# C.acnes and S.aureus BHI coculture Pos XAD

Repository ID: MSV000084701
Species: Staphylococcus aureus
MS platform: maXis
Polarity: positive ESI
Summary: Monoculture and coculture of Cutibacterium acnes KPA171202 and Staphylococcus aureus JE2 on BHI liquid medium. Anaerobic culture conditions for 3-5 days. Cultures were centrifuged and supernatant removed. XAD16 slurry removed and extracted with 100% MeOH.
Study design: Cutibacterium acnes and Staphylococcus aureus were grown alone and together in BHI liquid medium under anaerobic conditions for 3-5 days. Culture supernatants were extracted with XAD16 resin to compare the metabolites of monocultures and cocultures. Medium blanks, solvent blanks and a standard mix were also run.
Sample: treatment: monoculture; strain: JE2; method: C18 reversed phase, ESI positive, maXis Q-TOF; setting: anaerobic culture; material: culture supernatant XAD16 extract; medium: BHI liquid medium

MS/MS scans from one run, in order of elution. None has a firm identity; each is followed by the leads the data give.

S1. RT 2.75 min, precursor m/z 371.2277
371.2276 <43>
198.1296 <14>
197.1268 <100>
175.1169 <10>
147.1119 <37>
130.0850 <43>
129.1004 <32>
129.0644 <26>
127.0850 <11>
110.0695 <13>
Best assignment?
Ion C17H31N4O5+, likely [M+H]+ of C17H30N4O5; structure open. Estimated probability 0.84.
Possible structures for C17H30N4O5 [M+H]+ (probability): 0.12 Pyroglutamylisoleucyllysine, CCC(C)C(NC(=O)C1CCC(=O)N1)C(=O)NC(CCCCN)C(=O)O | 0.11 PyroGlu-Leu-Lys, CC(C)CC(NC(=O)C1CCC(=O)N1)C(=O)NC(CCCCN)C(=O)O | 0.77 not listed
Peak assignments: 130.0850 C6H12NO2+ | 147.1119 C6H15N2O2+ | 197.1268 C10H17N2O2+ | 371.2276 C17H31N4O5+ (precursor)

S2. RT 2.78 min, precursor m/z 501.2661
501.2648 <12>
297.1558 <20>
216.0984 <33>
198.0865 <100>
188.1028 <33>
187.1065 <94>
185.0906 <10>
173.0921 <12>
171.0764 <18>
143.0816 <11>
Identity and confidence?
Tentative composition C21H37N6O8+. Estimated probability 0.55.
Peak assignments: 143.0816 C6H11N2O2+ | 171.0764 C7H11N2O3+ | 173.0921 C7H13N2O3+ | 185.0906 C8H13N2O3+ | 187.1065 C8H15N2O3+ | 188.1028 C7H14N3O3+ | 198.0865 C8H12N3O3+ | 297.1558 C13H21N4O4+ | 501.2648 C21H37N6O8+ (precursor)

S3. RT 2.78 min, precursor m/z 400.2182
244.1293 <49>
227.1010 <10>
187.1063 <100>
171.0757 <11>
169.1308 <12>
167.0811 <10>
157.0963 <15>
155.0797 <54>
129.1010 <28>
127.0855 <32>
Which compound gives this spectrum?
Ion C17H30N5O6+, likely [M+H]+ of C17H29N5O6; structure open. Likely class: Polypeptides. Estimated probability 0.89.
Peak assignments: 127.0855 C6H11N2O+ | 129.1010 C6H13N2O+ | 155.0797 C5H9N5O+• | 157.0963 C7H13N2O2+ | 167.0811 C8H11N2O2+ | 171.0757 C7H11N2O3+ | 187.1063 C8H15N2O3+ | 227.1010 C10H15N2O4+ | 244.1293 C10H18N3O4+

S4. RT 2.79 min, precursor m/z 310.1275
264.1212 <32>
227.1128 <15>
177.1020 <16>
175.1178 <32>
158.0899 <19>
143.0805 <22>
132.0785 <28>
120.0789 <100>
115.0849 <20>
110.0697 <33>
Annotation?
Tentative composition C15H20NO6+. This scan alone may not settle the call.

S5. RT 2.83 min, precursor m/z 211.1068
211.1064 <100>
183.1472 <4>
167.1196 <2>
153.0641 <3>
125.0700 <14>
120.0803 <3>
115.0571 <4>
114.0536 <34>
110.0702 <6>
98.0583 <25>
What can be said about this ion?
Ion C10H15N2O3+, likely [M+H]+ of C10H14N2O3; structure open. This scan alone may not settle the call. Estimated probability 0.78.
Peak assignments: 114.0536 C5H8NO2+ loss of C5H7NO | 120.0803 C8H10N+ loss of C2H5NO3 | 125.0700 C6H9N2O+ loss of C4H6O2 | 211.1064 C10H15N2O3+ (precursor)

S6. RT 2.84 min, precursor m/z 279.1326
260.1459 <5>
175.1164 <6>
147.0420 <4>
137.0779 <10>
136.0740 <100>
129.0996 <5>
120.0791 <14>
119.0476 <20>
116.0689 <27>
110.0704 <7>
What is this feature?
Composition C14H19N2O4+; not identified further. This scan alone may not settle the call.

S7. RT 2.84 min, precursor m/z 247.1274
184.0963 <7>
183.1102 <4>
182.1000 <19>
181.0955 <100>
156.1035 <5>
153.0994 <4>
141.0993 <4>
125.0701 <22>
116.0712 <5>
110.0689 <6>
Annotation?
Ion C10H19N2O5+, likely [M+H]+ of C10H18N2O5; structure open. Likely class: Carboxylic acids and derivatives. This scan alone may not settle the call. Estimated probability 0.83.
Peak assignments: 116.0712 C5H10NO2+ | 125.0701 C6H9N2O+ | 181.0955 C9H13N2O2+ loss of CH6O3 | 184.0963 C9H14NO3+ loss of CH5NO2

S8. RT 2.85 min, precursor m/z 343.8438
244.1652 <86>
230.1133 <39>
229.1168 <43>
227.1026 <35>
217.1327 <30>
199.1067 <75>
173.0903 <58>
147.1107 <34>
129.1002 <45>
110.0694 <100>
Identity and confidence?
Unknown.

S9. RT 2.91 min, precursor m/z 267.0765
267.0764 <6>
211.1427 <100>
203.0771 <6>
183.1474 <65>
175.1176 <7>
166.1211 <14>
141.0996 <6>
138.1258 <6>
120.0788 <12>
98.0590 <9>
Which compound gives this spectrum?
Composition C10H16N2NaO3S+; not identified further. This ion alone may not settle the call. Some main peaks are unassigned, so the spectrum may be mixed.

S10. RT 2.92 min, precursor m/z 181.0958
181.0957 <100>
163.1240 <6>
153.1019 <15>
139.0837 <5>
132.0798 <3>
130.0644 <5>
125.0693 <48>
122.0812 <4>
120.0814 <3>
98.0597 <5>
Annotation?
Composition C9H13N2O2+; not identified further. This scan alone may not settle the call.

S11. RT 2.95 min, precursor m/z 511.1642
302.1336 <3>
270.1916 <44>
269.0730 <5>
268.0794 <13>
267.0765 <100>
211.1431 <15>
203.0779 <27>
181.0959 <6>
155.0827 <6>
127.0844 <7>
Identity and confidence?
Tentative composition C20H32N4NaO6S2+. This scan alone may not settle the call. Estimated probability 0.86.
Peak assignments: 127.0844 C4H12N2NaO+ | 181.0959 C9H13N2O2+ | 211.1431 C11H19N2O2+ | 270.1916 C15H25N3Na+

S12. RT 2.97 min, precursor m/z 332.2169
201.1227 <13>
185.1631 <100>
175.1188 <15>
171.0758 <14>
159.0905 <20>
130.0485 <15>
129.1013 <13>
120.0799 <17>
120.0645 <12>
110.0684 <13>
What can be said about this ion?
Ion C15H30N3O5+, likely [M+H]+ of C15H29N3O5; structure open. Estimated probability 0.71.
Possible structures for C15H29N3O5 [M+H]+ (probability): 0.05 Leu-Val-Thr, CC(C)CC(N)C(=O)NC(C(=O)NC(C(=O)O)C(C)O)C(C)C | 0.04 Thr-Val-Ile, CCC(C)C(NC(=O)C(NC(=O)C(N)C(C)O)C(C)C)C(=O)O | 0.03 Val-Leu-Thr, CC(C)CC(NC(=O)C(N)C(C)C)C(=O)NC(C(=O)O)C(C)O | 0.03 Val-Ile-Thr, CCC(C)C(NC(=O)C(N)C(C)C)C(=O)NC(C(=O)O)C(C)O | 0.03 Thr-Val-Leu, CC(C)CC(NC(=O)C(NC(=O)C(N)C(C)O)C(C)C)C(=O)O | 0.82 not listed
Peak assignments: 120.0645 C4H10NO3+ | 120.0799 C8H10N+ | 129.1013 C6H13N2O+ | 130.0485 C5H8NO3+ | 159.0905 C10H11N2+ | 171.0758 C7H11N2O3+ | 185.1631 C10H21N2O+ | 201.1227 C9H17N2O3+

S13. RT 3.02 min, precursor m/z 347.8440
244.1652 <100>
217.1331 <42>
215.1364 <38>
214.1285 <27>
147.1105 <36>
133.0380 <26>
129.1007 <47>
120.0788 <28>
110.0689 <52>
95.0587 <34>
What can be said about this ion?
No confident match or formula.

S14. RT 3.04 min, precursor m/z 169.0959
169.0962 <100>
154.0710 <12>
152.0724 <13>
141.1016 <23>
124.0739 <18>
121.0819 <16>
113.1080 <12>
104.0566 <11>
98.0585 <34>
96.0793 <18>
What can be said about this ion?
Composition C8H13N2O2+; not identified further. This scan alone may not settle the call.

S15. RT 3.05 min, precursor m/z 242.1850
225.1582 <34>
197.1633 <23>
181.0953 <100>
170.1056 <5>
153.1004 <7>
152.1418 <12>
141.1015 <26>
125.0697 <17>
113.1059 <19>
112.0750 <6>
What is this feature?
Precursor loses NH3 to 225.1582, CH3NO to 197.1633.

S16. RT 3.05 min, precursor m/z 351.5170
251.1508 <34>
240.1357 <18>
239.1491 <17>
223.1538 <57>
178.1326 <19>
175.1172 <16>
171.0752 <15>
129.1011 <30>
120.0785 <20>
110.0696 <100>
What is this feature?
Not annotated.

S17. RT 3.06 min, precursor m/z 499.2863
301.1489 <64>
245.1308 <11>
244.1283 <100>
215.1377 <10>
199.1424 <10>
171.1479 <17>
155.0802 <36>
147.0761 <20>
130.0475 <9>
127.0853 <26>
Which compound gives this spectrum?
Ion C22H39N6O7+, likely [M+H]+ of C22H38N6O7; structure open. Likely class: Polypeptides. Estimated probability 0.84.
Possible structures for C22H38N6O7 [M+H]+ (probability): 0.17 CC(C)C(N)C(=O)NC(C(=O)NCC(=O)N1CCCC1C(=O)NC(CCC(N)=O)C(=O)O)C(C)C (in silico) | 0.83 not listed
Peak assignments: 127.0853 C6H11N2O+ | 147.0761 C5H11N2O3+ | 155.0802 C7H11N2O2+ | 171.1479 C9H19N2O+ | 215.1377 C10H19N2O3+ | 244.1283 C10H18N3O4+ | 301.1489 C12H21N4O5+

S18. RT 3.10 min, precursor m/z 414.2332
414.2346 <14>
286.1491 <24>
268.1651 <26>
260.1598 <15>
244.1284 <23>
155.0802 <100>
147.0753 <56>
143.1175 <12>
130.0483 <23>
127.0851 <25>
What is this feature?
Tentatively CC(C)CC(NC(=O)CNC(=O)C1CCCN1)C(=O)NC(CCC(N)=O)C(=O)O or a related isomer (C18H31N5O6, [M+H]+). Likely class: Polypeptides. Estimated probability 0.51.
Possible structures for C18H31N5O6 [M+H]+ (probability): 0.19 CC(C)CC(NC(=O)CNC(=O)C1CCCN1)C(=O)NC(CCC(N)=O)C(=O)O | 0.05 CCC(C)C(NC(=O)CNC(=O)C1CCCN1)C(=O)NC(CCC(N)=O)C(=O)O (in silico) | 0.76 not listed
Peak assignments: 143.1175 C7H15N2O+ | 147.0753 C5H11N2O3+ | 155.0802 C7H11N2O2+ | 244.1284 C10H18N3O4+ | 260.1598 C11H22N3O4+ | 268.1651 C13H22N3O3+ | 286.1491 C11H20N5O4+ | 414.2346 C18H32N5O6+ (precursor)

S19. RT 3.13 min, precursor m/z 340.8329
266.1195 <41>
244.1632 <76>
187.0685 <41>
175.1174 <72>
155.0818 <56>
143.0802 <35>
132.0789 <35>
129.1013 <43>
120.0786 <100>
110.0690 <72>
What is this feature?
No confident match or formula.

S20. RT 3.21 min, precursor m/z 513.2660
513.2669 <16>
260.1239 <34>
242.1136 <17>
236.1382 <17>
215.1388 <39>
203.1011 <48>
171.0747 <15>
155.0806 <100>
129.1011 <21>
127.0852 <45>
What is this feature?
Unassigned.

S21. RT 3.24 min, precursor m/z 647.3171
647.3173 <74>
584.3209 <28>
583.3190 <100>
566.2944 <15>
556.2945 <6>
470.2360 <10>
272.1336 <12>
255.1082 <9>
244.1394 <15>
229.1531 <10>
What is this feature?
Tentative composition C26H47N8O9S+. Estimated probability 0.87.
Peak assignments: 229.1531 C11H21N2O3+ | 244.1394 C9H18N5O3+ | 556.2945 C25H42N5O9+ loss of CH5N3S | 647.3173 C26H47N8O9S+ (precursor)

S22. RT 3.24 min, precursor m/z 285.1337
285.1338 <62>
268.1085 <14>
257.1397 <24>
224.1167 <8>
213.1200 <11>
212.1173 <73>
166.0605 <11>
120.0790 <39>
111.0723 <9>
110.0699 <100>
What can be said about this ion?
Composition C15H17N4O2+; not identified further.

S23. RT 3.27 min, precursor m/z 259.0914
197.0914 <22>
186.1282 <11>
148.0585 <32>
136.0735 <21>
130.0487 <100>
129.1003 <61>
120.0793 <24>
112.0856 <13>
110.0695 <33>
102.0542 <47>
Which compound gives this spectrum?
Composition C10H15N2O6+; not identified further. This scan alone may not settle the call. Estimated probability 0.94.
Peak assignments: 102.0542 C4H8NO2+ | 130.0487 C5H8NO3+ | 197.0914 C9H13N2O3+ loss of CH2O3

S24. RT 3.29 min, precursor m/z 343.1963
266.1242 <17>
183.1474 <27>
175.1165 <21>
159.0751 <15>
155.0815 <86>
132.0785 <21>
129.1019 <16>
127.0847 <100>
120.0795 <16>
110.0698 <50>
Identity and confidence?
Ion C15H27N4O5+, likely [M+H]+ of C15H26N4O5; structure open. Likely class: Polypeptides. Estimated probability 0.96.
Peak assignments: 120.0795 C8H10N+ | 129.1019 C6H13N2O+ | 155.0815 C7H11N2O2+ | 159.0751 C6H11N2O3+ | 183.1474 C10H19N2O+ | 266.1242 C13H18N2O4+•

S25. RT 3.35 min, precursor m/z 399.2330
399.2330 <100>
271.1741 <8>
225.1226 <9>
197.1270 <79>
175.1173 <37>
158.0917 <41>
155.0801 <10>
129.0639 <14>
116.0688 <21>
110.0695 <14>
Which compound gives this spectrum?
Tentatively Pyroglutamylisoleucylarginine, CCC(C)C(NC(=O)C1CCC(=O)N1)C(=O)NC(CCCN=C(N)N)C(=O)O or a related isomer (C17H30N6O5, [M+H]+). Estimated probability 0.51.
Peak assignments: 155.0801 C7H11N2O2+ | 158.0917 C6H12N3O2+ | 175.1173 C6H15N4O2+ | 197.1270 C10H17N2O2+ | 225.1226 C11H17N2O3+ | 271.1741 C12H23N4O3+ | 399.2330 C17H31N6O5+ (precursor)

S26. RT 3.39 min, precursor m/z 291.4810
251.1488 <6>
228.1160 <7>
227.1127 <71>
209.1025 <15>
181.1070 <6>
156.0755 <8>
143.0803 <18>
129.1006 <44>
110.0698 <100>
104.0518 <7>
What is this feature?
Unassigned.

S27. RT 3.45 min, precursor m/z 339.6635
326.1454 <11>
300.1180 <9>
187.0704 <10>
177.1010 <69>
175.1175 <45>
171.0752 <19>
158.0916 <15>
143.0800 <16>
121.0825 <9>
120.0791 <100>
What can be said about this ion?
No annotation.

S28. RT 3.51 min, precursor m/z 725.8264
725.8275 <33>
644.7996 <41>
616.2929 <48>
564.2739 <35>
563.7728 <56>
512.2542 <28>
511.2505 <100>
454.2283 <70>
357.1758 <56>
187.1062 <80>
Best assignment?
Precursor loses C6H10O5 to 563.7728.

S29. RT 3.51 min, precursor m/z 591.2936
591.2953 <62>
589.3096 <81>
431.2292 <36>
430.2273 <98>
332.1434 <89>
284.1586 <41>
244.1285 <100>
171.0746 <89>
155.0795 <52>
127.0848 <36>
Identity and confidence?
No confident match or formula.

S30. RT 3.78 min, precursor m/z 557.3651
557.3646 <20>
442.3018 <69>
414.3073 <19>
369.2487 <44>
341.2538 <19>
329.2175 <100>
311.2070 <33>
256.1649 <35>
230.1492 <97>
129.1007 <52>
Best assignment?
Tentatively CCC(C)C(NC(=O)C(NC(=O)C(CCCCN)NC(=O)C(N)C(C)O)C(C)C)C(=O)N1CCCC1C(=O)O or a related isomer (C26H48N6O7, [M+H]+). Estimated probability 0.52.
Possible structures for C26H48N6O7 [M+H]+ (probability): 0.37 CCC(C)C(NC(=O)C(NC(=O)C(CCCCN)NC(=O)C(N)C(C)O)C(C)C)C(=O)N1CCCC1C(=O)O | 0.63 not listed
Peak assignments: 230.1492 C10H20N3O3+ | 256.1649 C12H22N3O3+ | 329.2175 C15H29N4O4+ | 341.2538 C17H33N4O3+ | 369.2487 C18H33N4O4+ | 414.3073 C20H40N5O4+ | 442.3018 C21H40N5O5+ | 557.3646 C26H49N6O7+ (precursor)
